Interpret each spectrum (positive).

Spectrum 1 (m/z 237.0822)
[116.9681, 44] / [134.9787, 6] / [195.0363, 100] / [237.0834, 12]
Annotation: Reads as calcium adduct ion (CaC8H21O3S+). Elutes at 64.6 min.

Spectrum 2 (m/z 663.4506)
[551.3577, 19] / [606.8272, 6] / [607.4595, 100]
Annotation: The ion is C42H64O4P+. A better scan would help confirm this. Elutes at 64.7 min.

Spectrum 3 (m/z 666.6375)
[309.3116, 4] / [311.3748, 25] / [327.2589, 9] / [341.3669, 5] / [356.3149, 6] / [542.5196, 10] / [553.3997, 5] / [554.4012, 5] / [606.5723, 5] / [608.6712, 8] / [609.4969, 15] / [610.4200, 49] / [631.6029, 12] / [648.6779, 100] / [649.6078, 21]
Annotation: Best ion formula, uncertain: C42H84NO4+. Much of the strong signal is not assigned to this ion. Elutes at 64.7 min.

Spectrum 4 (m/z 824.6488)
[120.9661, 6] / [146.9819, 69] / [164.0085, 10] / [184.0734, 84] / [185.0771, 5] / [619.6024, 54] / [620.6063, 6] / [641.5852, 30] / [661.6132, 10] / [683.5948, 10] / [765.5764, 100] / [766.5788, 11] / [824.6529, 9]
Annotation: Tentatively the lipid PC O-38:1 (C46H92NO7P, [M+Na]+). Elutes at 64.8 min.
Peak assignments: 146.9819 = C2H5NaO4P+ | 164.0085 = C2H8NNaO4P+ | 765.5764 = C43H83NaO7P+ (loss of C3H9N) | 824.6529 = precursor

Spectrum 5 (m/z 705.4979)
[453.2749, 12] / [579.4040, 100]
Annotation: Best ion formula, uncertain: C45H70O4P+. A better scan would help confirm this. Much of the strong signal is not assigned to this ion. Elutes at 64.8 min.

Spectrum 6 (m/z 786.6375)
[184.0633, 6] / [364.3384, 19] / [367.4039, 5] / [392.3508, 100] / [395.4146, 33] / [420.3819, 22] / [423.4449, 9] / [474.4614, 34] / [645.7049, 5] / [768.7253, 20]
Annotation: Tentatively the lipid PE O-40:2 (C45H88NO7P, [M+H]+). A better scan would help confirm this. Elutes at 64.9 min.
Peak assignments: 392.3508 = C25H46NO2+ | 420.3819 = C27H50NO2+

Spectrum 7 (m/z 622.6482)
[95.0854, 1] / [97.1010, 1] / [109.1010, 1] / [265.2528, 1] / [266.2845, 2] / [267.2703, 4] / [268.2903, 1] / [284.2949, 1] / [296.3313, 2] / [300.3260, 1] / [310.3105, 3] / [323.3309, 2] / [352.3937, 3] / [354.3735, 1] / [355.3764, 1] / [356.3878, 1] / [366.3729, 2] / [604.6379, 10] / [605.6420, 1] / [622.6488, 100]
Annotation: Neutral losses: H2O to 604.6379. By mass alone: 109.1010 C8H13+, 97.1010 C7H13+, 95.0854 C7H11+. No confident formula. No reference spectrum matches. Elutes at 64.9 min.

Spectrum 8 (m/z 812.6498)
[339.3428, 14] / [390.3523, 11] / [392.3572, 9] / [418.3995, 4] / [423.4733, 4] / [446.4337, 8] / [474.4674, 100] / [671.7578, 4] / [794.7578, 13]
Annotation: C47H91NO7P+; most likely C47H90NO7P as [M+H]+. No structure assigned. A better scan would help confirm this. Elutes at 65.0 min.
Peak assignments: 446.4337 = C30H56NO+ | 474.4674 = C32H60NO+

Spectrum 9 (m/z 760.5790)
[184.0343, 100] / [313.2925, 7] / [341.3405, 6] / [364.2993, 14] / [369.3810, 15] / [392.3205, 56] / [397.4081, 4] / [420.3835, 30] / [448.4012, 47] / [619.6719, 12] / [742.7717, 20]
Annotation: Best ion formula, uncertain: C42H83NO8P+. A better scan would help confirm this. Elutes at 65.1 min.

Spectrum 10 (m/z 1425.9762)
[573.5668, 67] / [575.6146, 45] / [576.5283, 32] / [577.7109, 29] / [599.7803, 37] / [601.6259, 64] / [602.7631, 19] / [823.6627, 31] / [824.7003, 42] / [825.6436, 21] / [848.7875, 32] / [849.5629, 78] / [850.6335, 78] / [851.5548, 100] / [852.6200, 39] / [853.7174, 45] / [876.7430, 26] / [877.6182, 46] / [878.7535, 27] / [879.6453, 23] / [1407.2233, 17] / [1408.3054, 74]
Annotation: Best ion formula, uncertain: C79H143O17P2+. This ion alone may not settle the call. Much of the strong signal is not assigned to this ion. Elutes at 65.1 min.

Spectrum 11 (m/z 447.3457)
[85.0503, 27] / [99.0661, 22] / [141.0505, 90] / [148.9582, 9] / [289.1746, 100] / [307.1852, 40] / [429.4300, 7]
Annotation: Best ion formula, uncertain: C28H47O4+. A better scan would help confirm this. Much of the strong signal is not assigned to this ion. Elutes at 65.1 min.

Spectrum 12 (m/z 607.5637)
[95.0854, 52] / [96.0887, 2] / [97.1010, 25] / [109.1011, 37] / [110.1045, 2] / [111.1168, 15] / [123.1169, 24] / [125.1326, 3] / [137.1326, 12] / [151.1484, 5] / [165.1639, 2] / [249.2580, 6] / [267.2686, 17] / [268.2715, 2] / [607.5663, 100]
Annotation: The ion is C39H75O4+. Elutes at 65.2 min.
Peak assignments: 95.0854 = C7H11+ | 97.1010 = C7H13+ | 109.1011 = C8H13+ | 111.1168 = C8H15+ | 123.1169 = C9H15+ | 125.1326 = C9H17+ | 137.1326 = C10H17+ | 151.1484 = C11H19+ | 165.1639 = C12H21+ | 249.2580 = C18H33+ | 267.2686 = C18H35O+ | 607.5663 = precursor

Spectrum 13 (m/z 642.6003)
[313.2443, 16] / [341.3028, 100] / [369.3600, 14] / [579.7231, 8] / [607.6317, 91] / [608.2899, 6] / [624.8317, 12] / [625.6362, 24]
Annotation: Best ion formula, uncertain: C39H80NO5+. A better scan would help confirm this. Elutes at 65.2 min.

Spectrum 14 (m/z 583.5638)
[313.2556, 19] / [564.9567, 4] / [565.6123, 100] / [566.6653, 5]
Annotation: Best ion formula, uncertain: C37H75O4+. A better scan would help confirm this. Elutes at 65.2 min.

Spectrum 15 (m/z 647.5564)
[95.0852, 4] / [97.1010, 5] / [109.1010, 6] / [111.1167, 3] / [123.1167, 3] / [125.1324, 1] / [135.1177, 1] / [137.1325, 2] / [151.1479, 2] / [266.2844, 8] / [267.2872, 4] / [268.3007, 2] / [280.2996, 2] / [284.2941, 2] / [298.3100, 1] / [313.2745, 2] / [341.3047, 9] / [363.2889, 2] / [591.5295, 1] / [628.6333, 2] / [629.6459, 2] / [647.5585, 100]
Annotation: C39H76NaO5+; most likely C39H76O5 as [M+Na]+. No structure assigned. Elutes at 65.3 min.
Peak assignments: 95.0852 = C7H11+ | 97.1010 = C7H13+ | 109.1010 = C8H13+ | 111.1167 = C8H15+ | 123.1167 = C9H15+ | 125.1324 = C9H17+ | 135.1177 = C10H15+ | 137.1325 = C10H17+ | 151.1479 = C11H19+ | 313.2745 = C19H37O3+ | 341.3047 = C21H41O3+ | 647.5585 = precursor

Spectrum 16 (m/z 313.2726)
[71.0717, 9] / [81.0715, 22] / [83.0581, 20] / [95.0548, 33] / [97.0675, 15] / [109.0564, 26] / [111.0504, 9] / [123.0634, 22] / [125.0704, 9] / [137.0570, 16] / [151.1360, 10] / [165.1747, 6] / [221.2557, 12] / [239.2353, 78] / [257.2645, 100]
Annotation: Best ion formula, uncertain: C19H37O3+. A better scan would help confirm this. Much of the strong signal is not assigned to this ion. Elutes at 65.3 min.

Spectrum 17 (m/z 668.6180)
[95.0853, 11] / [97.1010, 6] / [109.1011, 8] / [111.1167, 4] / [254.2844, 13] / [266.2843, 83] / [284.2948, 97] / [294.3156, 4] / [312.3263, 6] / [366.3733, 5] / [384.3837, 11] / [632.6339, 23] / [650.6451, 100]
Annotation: By mass alone: 109.1011 C8H13+, 97.1010 C7H13+, 95.0853 C7H11+. No confident formula. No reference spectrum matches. Elutes at 65.3 min.

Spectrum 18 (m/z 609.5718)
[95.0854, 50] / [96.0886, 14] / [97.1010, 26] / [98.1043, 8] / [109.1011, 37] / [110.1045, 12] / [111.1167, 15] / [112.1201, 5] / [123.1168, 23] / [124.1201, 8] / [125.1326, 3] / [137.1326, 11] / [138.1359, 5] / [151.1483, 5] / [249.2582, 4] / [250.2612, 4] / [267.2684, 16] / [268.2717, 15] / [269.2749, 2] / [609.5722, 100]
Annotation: By mass alone: 151.1483 C11H19+, 137.1326 C10H17+, 125.1326 C9H17+, 123.1168 C9H15+, 111.1167 C8H15+, 109.1011 C8H13+, 97.1010 C7H13+, 95.0854 C7H11+. No confident formula. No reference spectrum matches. Elutes at 65.3 min.

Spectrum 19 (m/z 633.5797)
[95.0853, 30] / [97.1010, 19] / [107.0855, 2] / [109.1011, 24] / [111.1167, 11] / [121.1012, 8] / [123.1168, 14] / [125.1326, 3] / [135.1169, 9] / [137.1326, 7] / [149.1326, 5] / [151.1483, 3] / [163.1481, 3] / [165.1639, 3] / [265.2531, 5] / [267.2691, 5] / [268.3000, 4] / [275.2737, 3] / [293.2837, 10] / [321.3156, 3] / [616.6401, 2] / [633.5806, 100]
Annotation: Best ion formula, uncertain: C41H77O4+. Elutes at 65.4 min.
Peak assignments: 95.0853 = C7H11+ | 97.1010 = C7H13+ | 107.0855 = C8H11+ | 109.1011 = C8H13+ | 111.1167 = C8H15+ | 121.1012 = C9H13+ | 123.1168 = C9H15+ | 125.1326 = C9H17+ | 135.1169 = C10H15+ | 137.1326 = C10H17+ | 149.1326 = C11H17+ | 151.1483 = C11H19+ | 163.1481 = C12H19+ | 165.1639 = C12H21+ | 265.2531 = C18H33O+ | 267.2691 = C18H35O+ | 275.2737 = C20H35+ | 293.2837 = C20H37O+ | 321.3156 = C22H41O+ | 633.5806 = precursor

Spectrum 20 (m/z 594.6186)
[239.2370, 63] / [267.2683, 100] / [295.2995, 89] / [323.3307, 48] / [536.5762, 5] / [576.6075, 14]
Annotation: Ranked ion formulas (unconfirmed): C39H80NO2+ 0.86. If right, neutral C39H79NO2, [M+H]+. Assuming C39H80NO2+: assigned ions: 576.6075 C39H78NO+, 536.5762 C36H74NO+, 323.3307 C22H43O+, 295.2995 C20H39O+, 267.2683 C18H35O+, 239.2370 C16H31O+. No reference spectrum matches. Elutes at 65.4 min.

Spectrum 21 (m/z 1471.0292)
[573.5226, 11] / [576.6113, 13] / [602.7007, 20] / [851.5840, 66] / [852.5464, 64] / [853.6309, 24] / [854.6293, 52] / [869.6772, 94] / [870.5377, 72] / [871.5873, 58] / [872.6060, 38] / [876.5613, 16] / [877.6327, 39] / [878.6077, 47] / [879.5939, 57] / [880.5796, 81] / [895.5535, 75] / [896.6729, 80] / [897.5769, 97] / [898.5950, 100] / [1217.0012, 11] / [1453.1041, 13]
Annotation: Best ion formula, uncertain: C81H150NO17P2+. A better scan would help confirm this. Much of the strong signal is not assigned to this ion. Elutes at 65.5 min.

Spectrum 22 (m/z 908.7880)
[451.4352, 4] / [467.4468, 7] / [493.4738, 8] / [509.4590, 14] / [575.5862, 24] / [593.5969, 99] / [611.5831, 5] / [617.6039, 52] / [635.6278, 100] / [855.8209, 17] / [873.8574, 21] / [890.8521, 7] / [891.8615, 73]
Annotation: Best ion formula, uncertain: C55H106NO8+. A better scan would help confirm this. Elutes at 65.5 min.

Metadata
Sample origin: Homo sapiens
MS platform: LTQ Orbitrap Velos
Study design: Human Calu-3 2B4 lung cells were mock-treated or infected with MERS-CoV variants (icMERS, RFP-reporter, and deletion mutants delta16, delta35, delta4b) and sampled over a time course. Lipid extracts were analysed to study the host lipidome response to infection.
Sample: treatment: icMERS-CoV infection; method: lipidomics, positive mode; material: Calu-3 2B4 cells; time: 0 hours
Dataset: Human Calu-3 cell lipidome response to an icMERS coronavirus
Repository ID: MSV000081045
